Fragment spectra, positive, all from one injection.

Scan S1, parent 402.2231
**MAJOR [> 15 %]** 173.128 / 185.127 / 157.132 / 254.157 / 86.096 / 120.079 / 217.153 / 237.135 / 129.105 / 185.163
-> Ion formula probably C18H32N3O7+. This scan alone may not settle the call. Observed at 3.5 min.

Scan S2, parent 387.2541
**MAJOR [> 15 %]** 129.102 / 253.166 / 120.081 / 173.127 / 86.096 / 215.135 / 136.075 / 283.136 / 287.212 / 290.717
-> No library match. No formula scored well. By mass alone: 129.102 C6H13N2O+, 86.096 C5H12N+. Commonly read as 86.096 (leucine or isoleucine immonium), though other structures fit. Observed at 3.5 min.

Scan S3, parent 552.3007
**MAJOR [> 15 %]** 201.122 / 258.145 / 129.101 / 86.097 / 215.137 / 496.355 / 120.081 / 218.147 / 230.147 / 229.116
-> Main product ions: 258.145 C11H20N3O4+, 201.122 C9H17N2O3+, 120.081 C8H10N+, 86.097 C5H12N+. Ion formula probably C26H42N5O8+. Observed at 3.7 min.

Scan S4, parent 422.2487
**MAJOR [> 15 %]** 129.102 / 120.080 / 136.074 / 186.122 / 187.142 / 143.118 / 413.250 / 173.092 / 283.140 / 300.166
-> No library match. No formula scored well. By mass alone: 143.118 C7H15N2O+, 129.102 C6H13N2O+. Observed at 3.4 min.

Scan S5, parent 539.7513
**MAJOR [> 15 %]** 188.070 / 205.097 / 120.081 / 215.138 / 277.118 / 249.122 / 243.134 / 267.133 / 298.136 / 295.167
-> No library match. No formula scored well. By mass alone: 120.081 C8H10N+. Commonly read as 120.081 (phenylalanine immonium), though other structures fit. Observed at 3.7 min.

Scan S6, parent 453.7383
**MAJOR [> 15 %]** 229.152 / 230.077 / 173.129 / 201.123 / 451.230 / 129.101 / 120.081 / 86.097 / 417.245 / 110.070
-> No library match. No formula scored well. By mass alone: 129.101 C6H13N2O+, 86.097 C5H12N+. Commonly read as 86.097 (leucine or isoleucine immonium), though other structures fit. Observed at 3.4 min.

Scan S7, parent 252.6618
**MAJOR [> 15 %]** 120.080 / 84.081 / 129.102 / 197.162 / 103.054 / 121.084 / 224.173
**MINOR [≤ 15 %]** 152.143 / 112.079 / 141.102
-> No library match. No formula scored well. Observed at 3.6 min.

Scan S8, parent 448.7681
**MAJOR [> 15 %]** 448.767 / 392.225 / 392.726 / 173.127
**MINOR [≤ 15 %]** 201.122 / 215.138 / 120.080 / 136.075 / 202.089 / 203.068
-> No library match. No formula scored well. By mass alone: 136.075 C8H10NO+, 120.080 C8H10N+. Commonly read as 136.075 (tyrosine immonium), 120.080 (phenylalanine immonium), though other structures fit. Observed at 3.5 min.

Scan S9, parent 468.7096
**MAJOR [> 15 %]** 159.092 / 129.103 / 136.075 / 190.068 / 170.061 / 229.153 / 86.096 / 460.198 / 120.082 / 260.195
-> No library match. No formula scored well. By mass alone: 136.075 C8H10NO+, 86.096 C5H12N+. Commonly read as 136.075 (tyrosine immonium), 86.096 (leucine or isoleucine immonium), though other structures fit. Observed at 3.6 min.

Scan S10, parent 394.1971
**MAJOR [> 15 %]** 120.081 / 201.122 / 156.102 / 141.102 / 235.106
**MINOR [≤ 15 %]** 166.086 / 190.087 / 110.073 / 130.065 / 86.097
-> [M+H]+ of C19H27N3O6; a weak lead is Leu-Phe-Asp, CC(C)CC(N)C(=O)NC(Cc1ccccc1)C(=O)NC(CC(=O)O)C(=O)O or something close to it. Observed at 3.7 min.

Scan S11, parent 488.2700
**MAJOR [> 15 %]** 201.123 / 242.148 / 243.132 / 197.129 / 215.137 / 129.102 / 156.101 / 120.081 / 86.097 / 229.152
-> Fragments: 242.148 C11H20N3O3+, 201.123 C9H17N2O3+. C21H38N5O8+; most likely C21H37N5O8 as [M+H]+. No structure assigned. Observed at 3.6 min.

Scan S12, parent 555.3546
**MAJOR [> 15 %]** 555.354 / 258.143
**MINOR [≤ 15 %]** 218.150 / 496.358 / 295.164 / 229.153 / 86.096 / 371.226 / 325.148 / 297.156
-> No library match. No formula scored well. By mass alone: 86.096 C5H12N+. Commonly read as 86.096 (leucine or isoleucine immonium), though other structures fit. Observed at 3.7 min.

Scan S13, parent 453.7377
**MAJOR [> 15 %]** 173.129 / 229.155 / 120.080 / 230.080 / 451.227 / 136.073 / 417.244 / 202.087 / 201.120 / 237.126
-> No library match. No formula scored well. Observed at 3.4 min.

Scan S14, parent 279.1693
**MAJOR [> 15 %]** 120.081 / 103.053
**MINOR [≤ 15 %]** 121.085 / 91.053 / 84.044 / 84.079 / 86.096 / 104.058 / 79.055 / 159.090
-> [M+H]+ of C15H22N2O3; a weak lead is 2-[[(2S)-2-amino-3-phenylpropanoyl]amino]hexanoic acid, CCCCC(NC(=O)C(N)Cc1ccccc1)C(=O)O or something close to it. Observed at 3.5 min.

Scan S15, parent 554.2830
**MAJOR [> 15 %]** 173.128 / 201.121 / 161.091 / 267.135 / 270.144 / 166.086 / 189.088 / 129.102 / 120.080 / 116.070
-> Peaks explained: 270.144 C12H20N3O4+, 173.128 C8H17N2O2+, 166.086 C9H12NO2+, 161.091 C6H13N2O3+. C25H40N5O9+; most likely C25H39N5O9 as [M+H]+. No structure assigned. Observed at 3.5 min.
Candidates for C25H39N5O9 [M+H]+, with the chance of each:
- CC(C)CC(NC(=O)C(N)CO)C(=O)NC(CO)C(=O)NC(C(=O)NC(Cc1ccccc1)C(=O)O)C(C)O (in silico) (7%)
- CCC(C)C(NC(=O)C(N)CO)C(=O)NC(CO)C(=O)NC(C(=O)NC(Cc1ccccc1)C(=O)O)C(C)O (in silico) (4%)
- not listed (89%)

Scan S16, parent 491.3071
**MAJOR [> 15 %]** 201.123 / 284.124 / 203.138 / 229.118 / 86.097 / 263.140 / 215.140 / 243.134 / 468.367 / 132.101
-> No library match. No formula scored well. By mass alone: 132.101 C6H14NO2+. Observed at 3.7 min.

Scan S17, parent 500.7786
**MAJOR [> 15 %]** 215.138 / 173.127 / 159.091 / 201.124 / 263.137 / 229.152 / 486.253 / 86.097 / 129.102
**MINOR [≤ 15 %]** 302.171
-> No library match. No formula scored well. By mass alone: 159.091 C10H11N2+, 129.102 C6H13N2O+. Commonly read as 159.091 (tryptophan immonium), though other structures fit. Observed at 3.7 min.

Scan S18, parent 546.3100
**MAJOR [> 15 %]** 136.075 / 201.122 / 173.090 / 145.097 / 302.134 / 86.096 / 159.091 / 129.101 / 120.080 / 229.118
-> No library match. No formula scored well. By mass alone: 159.091 C10H11N2+, 145.097 C6H13N2O2+, 136.075 C8H10NO+, 120.080 C8H10N+, 86.096 C5H12N+. Commonly read as 159.091 (tryptophan immonium), 136.075 (tyrosine immonium), 120.080 (phenylalanine immonium), though other structures fit. Observed at 3.6 min.

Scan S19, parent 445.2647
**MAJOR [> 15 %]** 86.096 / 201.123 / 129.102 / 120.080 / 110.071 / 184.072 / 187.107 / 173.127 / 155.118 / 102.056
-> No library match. No formula scored well. By mass alone: 173.127 C8H17N2O2+, 155.118 C8H15N2O+, 129.102 C6H13N2O+, 110.071 C5H8N3+, 86.096 C5H12N+. Commonly read as 110.071 (histidine immonium), though other structures fit. Observed at 3.4 min.

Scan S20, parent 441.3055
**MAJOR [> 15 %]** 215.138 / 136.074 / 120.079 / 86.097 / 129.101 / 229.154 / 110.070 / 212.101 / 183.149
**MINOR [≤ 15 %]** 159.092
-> Fragments: 215.138 C10H19N2O3+, 136.074 C8H10NO+. Ion formula probably C22H41N4O5+. Observed at 3.5 min.

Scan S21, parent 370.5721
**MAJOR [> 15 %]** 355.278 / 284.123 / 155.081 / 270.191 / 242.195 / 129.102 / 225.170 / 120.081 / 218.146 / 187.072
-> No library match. No formula scored well. By mass alone: 155.081 C7H11N2O2+, 129.102 C6H13N2O+, 120.081 C8H10N+. Commonly read as 120.081 (phenylalanine immonium), though other structures fit. Observed at 3.7 min.

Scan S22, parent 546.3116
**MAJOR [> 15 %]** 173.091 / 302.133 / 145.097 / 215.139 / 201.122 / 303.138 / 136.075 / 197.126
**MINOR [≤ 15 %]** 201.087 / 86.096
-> Ion formula probably C24H44N5O9+. Observed at 3.5 min.

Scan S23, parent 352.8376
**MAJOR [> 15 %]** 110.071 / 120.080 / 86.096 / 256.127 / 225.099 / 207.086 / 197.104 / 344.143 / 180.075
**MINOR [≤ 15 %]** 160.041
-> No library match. No formula scored well. By mass alone: 120.080 C8H10N+, 110.071 C5H8N3+, 86.096 C5H12N+. Commonly read as 120.080 (phenylalanine immonium), 110.071 (histidine immonium), 86.096 (leucine or isoleucine immonium), though other structures fit. Observed at 3.6 min.

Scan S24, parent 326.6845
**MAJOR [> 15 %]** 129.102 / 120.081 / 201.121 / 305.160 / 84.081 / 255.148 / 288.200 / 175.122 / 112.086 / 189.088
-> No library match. No formula scored well. By mass alone: 84.081 C5H10N+. Commonly read as 84.081 (lysine or pipecolate immonium), though other structures fit. Observed at 3.4 min.

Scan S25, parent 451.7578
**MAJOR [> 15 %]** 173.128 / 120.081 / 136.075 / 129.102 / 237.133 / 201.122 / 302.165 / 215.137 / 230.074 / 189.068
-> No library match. No formula scored well. By mass alone: 173.128 C8H17N2O2+, 136.075 C8H10NO+, 129.102 C6H13N2O+. Commonly read as 136.075 (tyrosine immonium), though other structures fit. Observed at 3.5 min.

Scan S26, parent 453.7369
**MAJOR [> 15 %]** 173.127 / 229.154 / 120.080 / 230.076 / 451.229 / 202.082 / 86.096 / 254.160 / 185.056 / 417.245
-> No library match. No formula scored well. By mass alone: 173.127 C8H17N2O2+, 120.080 C8H10N+, 86.096 C5H12N+. Commonly read as 120.080 (phenylalanine immonium), though other structures fit. Observed at 3.7 min.

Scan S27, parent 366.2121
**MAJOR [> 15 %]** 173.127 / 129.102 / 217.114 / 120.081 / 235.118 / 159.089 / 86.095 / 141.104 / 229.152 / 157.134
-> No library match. No formula scored well. By mass alone: 173.127 C8H17N2O2+, 129.102 C6H13N2O+, 120.081 C8H10N+. Commonly read as 120.081 (phenylalanine immonium), though other structures fit. Observed at 3.4 min.

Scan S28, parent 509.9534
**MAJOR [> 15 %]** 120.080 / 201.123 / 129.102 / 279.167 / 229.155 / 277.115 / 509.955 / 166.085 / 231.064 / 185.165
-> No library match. No formula scored well. By mass alone: 120.080 C8H10N+. Commonly read as 120.080 (phenylalanine immonium), though other structures fit. Observed at 3.8 min.

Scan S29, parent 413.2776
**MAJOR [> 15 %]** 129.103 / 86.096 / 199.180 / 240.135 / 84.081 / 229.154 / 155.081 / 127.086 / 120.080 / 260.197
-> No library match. No formula scored well. By mass alone: 155.081 C7H11N2O2+, 127.086 C6H11N2O+, 86.096 C5H12N+. Commonly read as 86.096 (leucine or isoleucine immonium), though other structures fit. Observed at 3.4 min.

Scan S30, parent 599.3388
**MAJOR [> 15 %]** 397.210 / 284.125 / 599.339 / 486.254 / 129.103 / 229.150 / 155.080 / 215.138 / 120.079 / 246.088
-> Ion formula probably C27H47N6O9+. This scan alone may not settle the call. Observed at 3.5 min.

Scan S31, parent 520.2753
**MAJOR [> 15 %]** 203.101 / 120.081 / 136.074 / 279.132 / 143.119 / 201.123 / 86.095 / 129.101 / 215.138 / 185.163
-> Ion formula probably C25H38N5O7+. This scan alone may not settle the call. Observed at 3.4 min.

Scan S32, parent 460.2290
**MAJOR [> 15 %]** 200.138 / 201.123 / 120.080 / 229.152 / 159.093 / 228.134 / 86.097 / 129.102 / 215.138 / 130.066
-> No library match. No formula scored well. By mass alone: 129.102 C6H13N2O+. Observed at 3.7 min.

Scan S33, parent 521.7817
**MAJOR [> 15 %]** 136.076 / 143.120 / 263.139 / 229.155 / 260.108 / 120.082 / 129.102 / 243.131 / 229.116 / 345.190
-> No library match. No formula scored well. By mass alone: 129.102 C6H13N2O+. Observed at 3.5 min.

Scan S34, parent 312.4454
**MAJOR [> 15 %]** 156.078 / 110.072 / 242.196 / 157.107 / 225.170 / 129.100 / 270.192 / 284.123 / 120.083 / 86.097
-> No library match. No formula scored well. Observed at 3.6 min.

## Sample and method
Organism: Homo sapiens
Acquired on: maXis
Study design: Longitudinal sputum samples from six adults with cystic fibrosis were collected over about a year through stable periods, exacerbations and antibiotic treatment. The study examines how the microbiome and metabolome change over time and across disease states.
Sample: extract: ethyl acetate and methanol; material: sputum; method: Bruker maXis Impact II, C18 reversed-phase LC-MS/MS; clinical group: cystic fibrosis
Project: Longitudinal CF Sputum Samples
Accession: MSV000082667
